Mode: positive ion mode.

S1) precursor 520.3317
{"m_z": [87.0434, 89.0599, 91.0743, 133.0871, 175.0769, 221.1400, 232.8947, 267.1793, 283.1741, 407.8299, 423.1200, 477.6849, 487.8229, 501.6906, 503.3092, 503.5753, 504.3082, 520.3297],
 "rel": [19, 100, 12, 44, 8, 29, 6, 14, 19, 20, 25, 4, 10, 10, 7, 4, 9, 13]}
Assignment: Ion formula probably C22H50NO12+. Likely class: Organooxygen compounds. It comes off at 912 s.
Assigned peaks: 87.0434: C4H7O2+; 89.0599: C4H9O2+; 221.1400: C13H19NO2+•; 267.1793: C12H27O6+; 283.1741: C12H27O7+; 520.3297: precursor

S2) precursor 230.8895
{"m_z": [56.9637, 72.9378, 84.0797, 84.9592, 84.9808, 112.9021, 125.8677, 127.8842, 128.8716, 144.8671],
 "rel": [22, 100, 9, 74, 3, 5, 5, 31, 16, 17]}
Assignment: Likely inorganic or metal-containing ion. It comes off at 912 s.

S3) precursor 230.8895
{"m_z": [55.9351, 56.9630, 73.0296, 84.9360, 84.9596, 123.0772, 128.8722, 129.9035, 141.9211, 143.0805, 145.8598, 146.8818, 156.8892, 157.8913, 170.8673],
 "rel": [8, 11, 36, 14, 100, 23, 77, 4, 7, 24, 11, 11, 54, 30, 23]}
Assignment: Likely inorganic or metal-containing ion. It comes off at 914 s.

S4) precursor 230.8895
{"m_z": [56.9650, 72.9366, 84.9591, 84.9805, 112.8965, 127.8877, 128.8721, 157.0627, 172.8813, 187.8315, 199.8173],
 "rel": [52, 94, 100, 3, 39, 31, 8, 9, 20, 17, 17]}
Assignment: Likely inorganic or metal-containing ion. It comes off at 911 s.

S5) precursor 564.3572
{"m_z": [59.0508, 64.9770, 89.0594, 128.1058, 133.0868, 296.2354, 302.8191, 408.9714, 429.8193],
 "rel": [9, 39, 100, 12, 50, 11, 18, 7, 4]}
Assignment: Likely dodecaethylene glycol, OCCOCCOCCOCCOCCOCCOCCOCCOCCOCCOCCOCCO (C24H50O13, [M+NH4]+). It comes off at 913 s.

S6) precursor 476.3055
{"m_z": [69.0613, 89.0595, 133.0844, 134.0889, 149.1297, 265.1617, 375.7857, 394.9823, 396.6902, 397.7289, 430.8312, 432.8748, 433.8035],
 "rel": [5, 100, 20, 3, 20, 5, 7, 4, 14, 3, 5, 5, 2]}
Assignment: Likely decaethylene glycol, OCCOCCOCCOCCOCCOCCOCCOCCOCCOCCO (C20H42O11, [M+NH4]+). Likely class: Organooxygen compounds. It comes off at 910 s.
Assigned peaks: 89.0595: C4H9O2+ (*CCOCCO)
Possible structures for C20H42O11 [M+NH4]+ (probability): decaethylene glycol, OCCOCCOCCOCCOCCOCCOCCOCCOCCOCCO (83%); other (17%)

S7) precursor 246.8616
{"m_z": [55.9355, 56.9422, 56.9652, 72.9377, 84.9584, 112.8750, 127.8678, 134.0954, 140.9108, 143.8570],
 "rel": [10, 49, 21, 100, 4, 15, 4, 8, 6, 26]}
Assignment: Likely inorganic or metal-containing ion. It comes off at 913 s.

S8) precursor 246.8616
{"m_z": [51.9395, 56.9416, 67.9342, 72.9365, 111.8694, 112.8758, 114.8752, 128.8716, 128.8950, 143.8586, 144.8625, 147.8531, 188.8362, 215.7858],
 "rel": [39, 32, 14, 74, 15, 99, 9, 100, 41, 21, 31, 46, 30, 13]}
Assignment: Likely inorganic or metal-containing ion. It comes off at 911 s.

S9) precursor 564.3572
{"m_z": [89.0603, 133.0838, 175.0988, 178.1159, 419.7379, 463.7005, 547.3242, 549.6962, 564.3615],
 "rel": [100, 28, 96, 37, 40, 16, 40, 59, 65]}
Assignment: Ion formula probably C24H54NO13+. It comes off at 913 s.

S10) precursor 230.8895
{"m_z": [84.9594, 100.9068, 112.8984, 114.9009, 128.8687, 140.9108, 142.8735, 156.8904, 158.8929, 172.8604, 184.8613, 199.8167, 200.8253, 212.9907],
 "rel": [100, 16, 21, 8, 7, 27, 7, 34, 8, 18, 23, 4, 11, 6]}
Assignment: Likely inorganic or metal-containing ion. It comes off at 911 s.

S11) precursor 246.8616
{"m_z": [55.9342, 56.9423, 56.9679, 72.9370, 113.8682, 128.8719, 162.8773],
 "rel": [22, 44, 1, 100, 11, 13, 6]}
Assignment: Likely inorganic or metal-containing ion. It comes off at 910 s.

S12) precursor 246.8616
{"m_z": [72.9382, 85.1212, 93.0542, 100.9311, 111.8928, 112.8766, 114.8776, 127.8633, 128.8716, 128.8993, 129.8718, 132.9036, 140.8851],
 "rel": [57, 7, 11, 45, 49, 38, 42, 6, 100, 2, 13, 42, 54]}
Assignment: Likely inorganic or metal-containing ion. It comes off at 913 s.

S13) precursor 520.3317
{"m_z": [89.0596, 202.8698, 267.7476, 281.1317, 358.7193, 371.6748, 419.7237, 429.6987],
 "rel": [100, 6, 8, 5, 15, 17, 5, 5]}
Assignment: Likely undecaethylene glycol, OCCOCCOCCOCCOCCOCCOCCOCCOCCOCCOCCO (C22H46O12, [M+NH4]+). It comes off at 912 s.
Assigned peaks: 89.0596: C4H9O2+ (*CCOCCO)
Possible structures for C22H46O12 [M+NH4]+ (probability): undecaethylene glycol, OCCOCCOCCOCCOCCOCCOCCOCCOCCOCCOCCO (83%); other (17%)

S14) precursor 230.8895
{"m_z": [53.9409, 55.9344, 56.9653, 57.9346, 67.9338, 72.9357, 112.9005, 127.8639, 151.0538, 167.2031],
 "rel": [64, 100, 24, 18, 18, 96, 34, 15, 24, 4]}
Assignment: Likely inorganic or metal-containing ion. A better scan would help confirm this. It comes off at 913 s.

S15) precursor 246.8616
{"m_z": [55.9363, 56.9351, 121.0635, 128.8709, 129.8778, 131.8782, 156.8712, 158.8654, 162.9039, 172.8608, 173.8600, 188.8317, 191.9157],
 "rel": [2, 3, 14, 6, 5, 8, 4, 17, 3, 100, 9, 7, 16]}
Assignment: Likely inorganic or metal-containing ion. It comes off at 910 s.

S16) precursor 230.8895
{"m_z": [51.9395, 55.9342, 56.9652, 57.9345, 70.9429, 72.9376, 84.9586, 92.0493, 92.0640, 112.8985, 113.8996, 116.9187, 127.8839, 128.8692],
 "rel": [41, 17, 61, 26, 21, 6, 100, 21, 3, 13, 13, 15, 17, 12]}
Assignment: Likely inorganic or metal-containing ion. It comes off at 913 s.

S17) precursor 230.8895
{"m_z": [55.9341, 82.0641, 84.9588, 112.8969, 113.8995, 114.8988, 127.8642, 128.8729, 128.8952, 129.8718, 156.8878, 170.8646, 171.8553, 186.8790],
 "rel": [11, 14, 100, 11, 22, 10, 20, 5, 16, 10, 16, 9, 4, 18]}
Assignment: Likely inorganic or metal-containing ion. It comes off at 912 s.

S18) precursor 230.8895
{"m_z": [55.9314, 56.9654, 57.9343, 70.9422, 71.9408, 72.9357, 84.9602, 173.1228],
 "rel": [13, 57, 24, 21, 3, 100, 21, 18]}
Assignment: Likely inorganic or metal-containing ion. It comes off at 912 s.

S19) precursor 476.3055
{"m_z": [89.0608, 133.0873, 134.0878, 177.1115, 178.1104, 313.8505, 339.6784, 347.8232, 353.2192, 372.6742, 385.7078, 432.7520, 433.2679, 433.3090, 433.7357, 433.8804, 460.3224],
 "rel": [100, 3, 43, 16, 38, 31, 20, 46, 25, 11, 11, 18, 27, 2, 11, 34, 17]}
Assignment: Ion formula probably C20H46NO11+. Much of the strong signal is not assigned to this ion. It comes off at 909 s.

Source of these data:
Organism or sample type: Tunicata
Mass spectrometer: 6545 Q-TOF LC/MS
Preparation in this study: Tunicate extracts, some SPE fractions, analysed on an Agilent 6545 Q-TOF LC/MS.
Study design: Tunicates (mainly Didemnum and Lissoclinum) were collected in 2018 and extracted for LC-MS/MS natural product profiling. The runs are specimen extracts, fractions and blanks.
Method: Agilent 6545 Q-TOF LC/MS
Material: tunicate
Dataset: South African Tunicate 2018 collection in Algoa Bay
